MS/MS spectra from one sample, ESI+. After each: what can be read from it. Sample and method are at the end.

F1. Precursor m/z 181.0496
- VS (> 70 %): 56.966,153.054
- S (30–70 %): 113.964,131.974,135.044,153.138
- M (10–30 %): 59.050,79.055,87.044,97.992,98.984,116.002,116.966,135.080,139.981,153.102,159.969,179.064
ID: By mass alone: 87.044 C4H7O2+, 79.055 C6H7+, 59.050 C3H7O+. Retention 9.0 min.

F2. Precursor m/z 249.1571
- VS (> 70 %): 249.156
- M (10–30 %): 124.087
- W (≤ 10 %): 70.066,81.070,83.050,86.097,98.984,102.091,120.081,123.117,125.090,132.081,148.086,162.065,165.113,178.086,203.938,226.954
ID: By mass alone: 102.091 C5H12NO+, 86.097 C5H12N+, 83.050 C5H7O+. Retention 9.0 min.

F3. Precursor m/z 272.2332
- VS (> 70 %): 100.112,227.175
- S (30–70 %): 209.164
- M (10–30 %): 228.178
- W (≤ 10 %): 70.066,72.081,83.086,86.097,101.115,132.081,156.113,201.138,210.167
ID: By mass alone: 100.112 C6H14N+, 86.097 C5H12N+, 70.066 C4H8N+. Retention 9.0 min.

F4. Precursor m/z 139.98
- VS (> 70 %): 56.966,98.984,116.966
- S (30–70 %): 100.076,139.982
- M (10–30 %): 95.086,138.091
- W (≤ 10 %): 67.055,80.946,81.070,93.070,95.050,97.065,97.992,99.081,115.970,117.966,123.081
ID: Unassigned. Retention 9.0 min.

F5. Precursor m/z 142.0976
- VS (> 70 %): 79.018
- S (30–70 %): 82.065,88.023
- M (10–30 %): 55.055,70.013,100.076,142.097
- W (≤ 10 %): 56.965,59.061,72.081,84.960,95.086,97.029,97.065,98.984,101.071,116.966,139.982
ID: By mass alone: 101.071 C4H9N2O+, 100.076 C5H10NO+, 82.065 C5H8N+. Retention 9.0 min.

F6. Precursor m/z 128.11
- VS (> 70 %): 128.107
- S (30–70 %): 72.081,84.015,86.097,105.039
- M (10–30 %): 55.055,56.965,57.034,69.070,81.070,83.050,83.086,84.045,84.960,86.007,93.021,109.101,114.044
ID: Unknown. Retention 9.0 min.

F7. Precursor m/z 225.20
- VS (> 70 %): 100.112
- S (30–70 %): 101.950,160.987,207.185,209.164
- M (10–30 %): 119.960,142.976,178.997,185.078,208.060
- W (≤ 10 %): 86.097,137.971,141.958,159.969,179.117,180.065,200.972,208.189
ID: Unknown. Retention 9.0 min.

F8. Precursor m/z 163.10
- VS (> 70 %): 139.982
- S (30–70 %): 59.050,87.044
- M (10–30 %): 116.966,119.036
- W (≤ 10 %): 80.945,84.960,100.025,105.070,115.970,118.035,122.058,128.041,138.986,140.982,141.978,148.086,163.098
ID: By mass alone: 119.036 C5H3N4+. Retention 9.0 min.

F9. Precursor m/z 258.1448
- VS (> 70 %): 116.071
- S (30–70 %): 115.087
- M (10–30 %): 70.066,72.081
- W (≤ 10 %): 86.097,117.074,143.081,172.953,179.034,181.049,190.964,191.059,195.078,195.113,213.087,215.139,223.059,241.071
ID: By mass alone: 116.071 C5H10NO2+, 115.087 C5H11N2O+, 72.081 C4H10N+, 70.066 C4H8N+. Often a marker: 70.066 (proline immonium); isomers are possible. Retention 9.1 min.

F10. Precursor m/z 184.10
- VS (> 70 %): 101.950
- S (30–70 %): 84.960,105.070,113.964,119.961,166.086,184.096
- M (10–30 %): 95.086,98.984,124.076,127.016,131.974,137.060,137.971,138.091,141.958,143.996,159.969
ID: Not annotated. Retention 9.1 min.

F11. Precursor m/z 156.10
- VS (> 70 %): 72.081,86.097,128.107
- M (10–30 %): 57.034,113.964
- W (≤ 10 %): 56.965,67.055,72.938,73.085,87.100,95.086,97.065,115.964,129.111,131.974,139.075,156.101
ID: By mass alone: 128.107 C7H14NO+, 86.097 C5H12N+, 72.081 C4H10N+. Often a marker: 86.097 (leucine or isoleucine immonium); isomers are possible. Retention 9.1 min.

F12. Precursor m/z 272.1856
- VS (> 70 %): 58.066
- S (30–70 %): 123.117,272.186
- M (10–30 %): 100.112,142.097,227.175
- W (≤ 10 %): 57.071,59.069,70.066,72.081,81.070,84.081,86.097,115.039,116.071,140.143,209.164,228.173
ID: By mass alone: 123.117 C9H15+, 116.071 C5H10NO2+, 115.039 C5H7O3+, 100.112 C6H14N+, 86.097 C5H12N+, 84.081 C5H10N+, 81.070 C6H9+, 72.081 C4H10N+, 70.066 C4H8N+. Retention 9.1 min.

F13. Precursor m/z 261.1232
- VS (> 70 %): 120.081
- S (30–70 %): 70.066,116.071,136.076,197.128
- M (10–30 %): 72.081,86.097,98.060,107.049,141.102,155.081,169.097,172.952,190.964,191.059
- W (≤ 10 %): 209.069,216.113,219.053
ID: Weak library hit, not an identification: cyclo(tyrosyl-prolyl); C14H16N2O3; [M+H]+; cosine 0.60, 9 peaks. By mass alone: 136.076 C8H10NO+, 120.081 C8H10N+, 116.071 C5H10NO2+, 107.049 C7H7O+, 98.060 C5H8NO+, 86.097 C5H12N+, 72.081 C4H10N+, 70.066 C4H8N+. Often a marker: 136.076 (tyrosine immonium), 120.081 (phenylalanine immonium), 70.066 (proline immonium); isomers are possible. Retention 9.1 min.

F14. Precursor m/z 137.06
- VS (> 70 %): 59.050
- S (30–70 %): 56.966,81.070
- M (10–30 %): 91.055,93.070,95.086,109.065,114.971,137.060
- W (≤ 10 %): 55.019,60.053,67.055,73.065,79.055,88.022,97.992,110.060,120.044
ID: By mass alone: 109.065 C7H9O+, 93.070 C7H9+, 91.055 C7H7+, 81.070 C6H9+, 79.055 C6H7+, 73.065 C4H9O+, 67.055 C5H7+, 59.050 C3H7O+. Often a marker: 91.055 (benzyl or tropylium); isomers are possible. Retention 9.1 min.

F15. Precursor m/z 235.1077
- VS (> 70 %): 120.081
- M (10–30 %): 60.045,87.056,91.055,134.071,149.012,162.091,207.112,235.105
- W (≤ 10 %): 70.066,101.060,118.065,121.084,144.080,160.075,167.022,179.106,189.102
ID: By mass alone: 120.081 C8H10N+, 118.065 C8H8N+, 101.060 C5H9O2+, 91.055 C7H7+, 87.056 C3H7N2O+, 70.066 C4H8N+. Often a marker: 120.081 (phenylalanine immonium); isomers are possible. Retention 9.2 min.

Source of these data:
Source: Nostoc punctiforme
Instrument: Q Exactive
Preparation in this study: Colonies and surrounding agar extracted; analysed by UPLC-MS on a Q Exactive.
Strain: ATCC 29133 (PCC 73102)
Medium: BG11 agar (with nitrogen)
Extract: colony and surrounding agar
Genotype: pks2 knockout
Title: Nostoc punctiforme ATCC 29133
Accession: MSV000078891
